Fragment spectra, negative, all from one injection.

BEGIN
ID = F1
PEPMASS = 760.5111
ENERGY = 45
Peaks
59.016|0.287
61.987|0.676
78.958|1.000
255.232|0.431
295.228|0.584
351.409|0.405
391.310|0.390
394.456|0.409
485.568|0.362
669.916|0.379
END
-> Best ion formula, uncertain: C40H75NO10P-. Eluted at 3.3 min.

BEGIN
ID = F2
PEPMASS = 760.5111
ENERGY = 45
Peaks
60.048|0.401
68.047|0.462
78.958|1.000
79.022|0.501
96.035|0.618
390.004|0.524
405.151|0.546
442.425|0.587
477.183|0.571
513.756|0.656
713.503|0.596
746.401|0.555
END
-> Best ion formula, uncertain: C40H75NO10P-. Eluted at 4.0 min.

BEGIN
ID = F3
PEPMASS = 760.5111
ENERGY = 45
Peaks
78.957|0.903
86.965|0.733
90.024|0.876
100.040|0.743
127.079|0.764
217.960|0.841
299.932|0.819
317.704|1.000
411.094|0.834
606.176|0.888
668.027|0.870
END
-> Best ion formula, uncertain: C40H75NO10P-. Some main peaks are unassigned, so the spectrum may be mixed. Eluted at 4.9 min.

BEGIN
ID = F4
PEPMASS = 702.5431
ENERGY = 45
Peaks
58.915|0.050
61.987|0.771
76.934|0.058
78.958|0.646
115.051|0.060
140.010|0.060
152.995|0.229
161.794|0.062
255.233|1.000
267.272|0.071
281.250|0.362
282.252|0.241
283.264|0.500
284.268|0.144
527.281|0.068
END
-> Best ion formula, uncertain: C39H77NO7P-. This spectrum alone may not be enough to confirm it. Eluted at 13.6 min.
Peak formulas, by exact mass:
m/z 152.995 C3H6O5P-
m/z 255.233 C16H31O2-
m/z 281.250 C18H33O2-
m/z 283.264 C18H35O2-

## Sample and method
Organism or sample type: Homo sapiens
Mass spectrometer: Thermo LTQ XL
Preparation in this study: Tissue homogenized in 80% methanol, then dichloromethane/methanol (3:1) for lipids; dried extract. UPLC on C18 (50 x 2.1 mm, 1.7 um) with HRMS on Thermo LTQ XL, positive and negative modes.
Material: lung tissue
Sample: chromatography: Reversed phase; ACQUITY UPLC BEH C18 (50 x 2.1mm,1.7um)
Dataset: Tissue Lipidomic Profiling for Detection of Non-Small Cell Lung Cancer
Accession: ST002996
